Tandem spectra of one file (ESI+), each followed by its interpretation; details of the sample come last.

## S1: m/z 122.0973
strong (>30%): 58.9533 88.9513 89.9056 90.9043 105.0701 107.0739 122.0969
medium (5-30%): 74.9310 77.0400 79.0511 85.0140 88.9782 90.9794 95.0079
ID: Mass differences fit NH3 to 105.0701, C2H7N to 77.0400. C8H12N+; most likely C8H11N as [M+H]+. No structure assigned. Some main peaks are unassigned, so the spectrum may be mixed. Elutes at 6.5 min.

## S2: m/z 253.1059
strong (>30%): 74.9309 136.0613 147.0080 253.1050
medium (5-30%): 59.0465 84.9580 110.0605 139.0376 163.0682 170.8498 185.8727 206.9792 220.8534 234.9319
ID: Not annotated. Elutes at 7.2 min.

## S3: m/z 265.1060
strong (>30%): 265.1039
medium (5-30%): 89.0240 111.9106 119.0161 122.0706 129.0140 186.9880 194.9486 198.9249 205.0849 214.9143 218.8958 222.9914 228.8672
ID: Mass differences fit C2H4O2 to 205.0849. Elutes at 7.9 min.

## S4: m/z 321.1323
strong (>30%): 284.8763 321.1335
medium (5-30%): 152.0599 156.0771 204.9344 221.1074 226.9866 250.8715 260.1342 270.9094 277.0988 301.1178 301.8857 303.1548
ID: Unassigned. Elutes at 10.1 min.

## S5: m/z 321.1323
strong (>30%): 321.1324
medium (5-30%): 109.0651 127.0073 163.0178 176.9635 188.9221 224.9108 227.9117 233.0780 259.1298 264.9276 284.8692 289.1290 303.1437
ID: Ion formula probably C15H22NaO6+. Another ion of the same compound would help confirm this. Elutes at 9.5 min.

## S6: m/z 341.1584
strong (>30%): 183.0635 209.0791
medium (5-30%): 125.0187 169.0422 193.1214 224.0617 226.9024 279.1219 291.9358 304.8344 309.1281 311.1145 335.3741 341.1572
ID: Peaks explained: 209.0791 C9H14NaO4+, 183.0635 C7H12NaO4+. Ion formula probably C15H26NaO7+. Elutes at 6.7 min.

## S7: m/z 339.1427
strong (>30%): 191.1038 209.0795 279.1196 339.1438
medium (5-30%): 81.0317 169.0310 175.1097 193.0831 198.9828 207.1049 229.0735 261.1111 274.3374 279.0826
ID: Mass differences fit C6H10O4 to 193.0831. Peaks explained: 209.0795 C9H14NaO4+, 193.0831 C9H14NaO3+, 191.1038 C10H16NaO2+. Ion formula probably C15H24NaO7+. Elutes at 9.5 min.

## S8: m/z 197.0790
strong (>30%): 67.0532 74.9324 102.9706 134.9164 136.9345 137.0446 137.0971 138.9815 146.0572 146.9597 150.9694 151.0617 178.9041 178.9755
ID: No annotation. Elutes at 8.8 min.

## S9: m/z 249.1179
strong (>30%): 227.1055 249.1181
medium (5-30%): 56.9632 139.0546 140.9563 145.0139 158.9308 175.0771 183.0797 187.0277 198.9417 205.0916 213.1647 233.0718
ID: Unknown. Elutes at 8.4 min.

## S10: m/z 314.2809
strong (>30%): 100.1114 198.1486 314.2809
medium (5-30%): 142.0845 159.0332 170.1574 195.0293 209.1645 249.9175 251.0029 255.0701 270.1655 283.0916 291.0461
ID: Ion formula C17H36N3O2+; adduct and structure open. This scan alone may not settle the call. Elutes at 9.0 min.

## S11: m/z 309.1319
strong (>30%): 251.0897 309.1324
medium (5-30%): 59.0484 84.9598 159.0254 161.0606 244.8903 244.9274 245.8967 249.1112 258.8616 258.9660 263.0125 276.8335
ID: Mass differences fit C2H4O2 to 249.1112. Assigned ions: 251.0897 C11H16NaO5+, 249.1112 C12H18NaO4+, 161.0606 C10H9O2+, 59.0484 C3H7O+. Ion formula probably C14H22NaO6+. Elutes at 8.6 min.

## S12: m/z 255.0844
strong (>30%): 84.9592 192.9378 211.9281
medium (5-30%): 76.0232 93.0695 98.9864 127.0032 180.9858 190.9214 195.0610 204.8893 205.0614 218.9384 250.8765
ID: No annotation. Elutes at 8.2 min.

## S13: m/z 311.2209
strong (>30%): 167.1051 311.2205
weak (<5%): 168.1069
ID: Ion formula probably C16H32NaO4+. Elutes at 9.5 min.

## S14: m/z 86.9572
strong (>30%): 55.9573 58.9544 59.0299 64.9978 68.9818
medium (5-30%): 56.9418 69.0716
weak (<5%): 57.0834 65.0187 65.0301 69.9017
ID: Reads as inorganic or metal-containing ion. Elutes at 7.4 min.

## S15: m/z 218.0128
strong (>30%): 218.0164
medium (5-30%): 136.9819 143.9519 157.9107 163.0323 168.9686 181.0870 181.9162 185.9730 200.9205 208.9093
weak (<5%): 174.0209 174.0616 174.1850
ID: Reads as inorganic or metal-containing ion. Elutes at 6.4 min.

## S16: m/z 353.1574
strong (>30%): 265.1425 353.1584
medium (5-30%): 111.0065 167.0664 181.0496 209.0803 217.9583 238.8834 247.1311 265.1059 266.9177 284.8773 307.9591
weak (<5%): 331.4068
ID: No annotation. Elutes at 8.1 min.

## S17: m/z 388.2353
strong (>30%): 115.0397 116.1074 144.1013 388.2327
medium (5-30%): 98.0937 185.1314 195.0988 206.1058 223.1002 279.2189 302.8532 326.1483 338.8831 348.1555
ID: No confident match or formula. Elutes at 9.8 min.

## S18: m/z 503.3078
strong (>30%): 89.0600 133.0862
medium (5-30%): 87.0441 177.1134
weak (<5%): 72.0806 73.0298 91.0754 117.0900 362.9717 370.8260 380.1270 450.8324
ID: Main product ions: 133.0862 C6H13O3+, 89.0600 C4H9O2+. Tentatively undecaethylene glycol, OCCOCCOCCOCCOCCOCCOCCOCCOCCOCCOCCO (C22H46O12, [M+H]+). Class: Organooxygen compounds. Elutes at 8.7 min.
Chance of each structure for C22H46O12 [M+H]+: undecaethylene glycol, OCCOCCOCCOCCOCCOCCOCCOCCOCCOCCOCCO (58%); not listed (42%)

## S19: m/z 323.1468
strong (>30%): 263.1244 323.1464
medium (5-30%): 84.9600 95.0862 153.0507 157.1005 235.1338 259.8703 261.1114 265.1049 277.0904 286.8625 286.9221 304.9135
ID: Mass differences fit C2H4O2 to 263.1244. Elutes at 8.9 min.

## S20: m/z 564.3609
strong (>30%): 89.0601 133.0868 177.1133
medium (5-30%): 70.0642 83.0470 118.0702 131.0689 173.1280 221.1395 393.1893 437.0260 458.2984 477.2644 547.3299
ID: Ion formula probably C24H54NO13+. Another ion of the same compound would help confirm this. Elutes at 9.1 min.

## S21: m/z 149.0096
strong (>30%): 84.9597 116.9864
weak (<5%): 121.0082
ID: Reads as inorganic or metal-containing ion. Elutes at 7.7 min.

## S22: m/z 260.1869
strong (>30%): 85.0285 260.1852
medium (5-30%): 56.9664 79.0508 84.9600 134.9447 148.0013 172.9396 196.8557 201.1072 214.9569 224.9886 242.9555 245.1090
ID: Ion formula probably C13H26NO4+. Elutes at 7.9 min.

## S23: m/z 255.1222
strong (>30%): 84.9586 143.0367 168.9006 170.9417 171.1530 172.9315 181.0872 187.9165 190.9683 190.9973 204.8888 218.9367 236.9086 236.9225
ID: No annotation. Elutes at 6.6 min.

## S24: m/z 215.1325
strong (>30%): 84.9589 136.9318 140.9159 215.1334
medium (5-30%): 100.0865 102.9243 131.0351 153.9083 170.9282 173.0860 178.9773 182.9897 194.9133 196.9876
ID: Mass differences fit C3H6 to 173.0860. Elutes at 9.2 min.

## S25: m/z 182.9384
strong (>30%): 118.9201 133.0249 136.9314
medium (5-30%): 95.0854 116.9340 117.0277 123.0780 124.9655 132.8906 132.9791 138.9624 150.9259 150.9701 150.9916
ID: Reads as inorganic or metal-containing ion. Elutes at 7.7 min.

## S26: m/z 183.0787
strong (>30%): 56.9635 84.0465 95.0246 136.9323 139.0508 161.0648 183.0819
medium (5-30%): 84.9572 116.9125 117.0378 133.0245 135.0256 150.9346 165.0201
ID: Unassigned. Elutes at 7.0 min.

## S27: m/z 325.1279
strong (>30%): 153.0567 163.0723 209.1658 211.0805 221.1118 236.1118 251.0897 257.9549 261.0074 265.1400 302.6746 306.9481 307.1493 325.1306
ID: Unassigned. Elutes at 9.3 min.

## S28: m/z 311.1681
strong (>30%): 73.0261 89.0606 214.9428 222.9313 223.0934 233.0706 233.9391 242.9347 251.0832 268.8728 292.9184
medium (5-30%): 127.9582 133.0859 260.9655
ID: Unknown. Elutes at 7.3 min.

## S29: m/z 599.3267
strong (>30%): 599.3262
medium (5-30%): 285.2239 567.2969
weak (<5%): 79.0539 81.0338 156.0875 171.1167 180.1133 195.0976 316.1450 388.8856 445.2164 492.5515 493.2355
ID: No annotation. Elutes at 9.2 min.

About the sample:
Species: Mus musculus
Instrument: 6545 Q-TOF LC/MS
Study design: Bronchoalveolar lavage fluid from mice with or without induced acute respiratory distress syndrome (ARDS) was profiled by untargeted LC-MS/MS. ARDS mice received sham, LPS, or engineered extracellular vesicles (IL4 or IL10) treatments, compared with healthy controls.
This injection: latitude and longitude as deposited: 40.00 N, 83.02 W; extract: chloroform-methanol-water (1:3:1); treatment: ARDS, engineered EVs (IL10); health: ARDS; material: bronchoalveolar lavage fluid
Title: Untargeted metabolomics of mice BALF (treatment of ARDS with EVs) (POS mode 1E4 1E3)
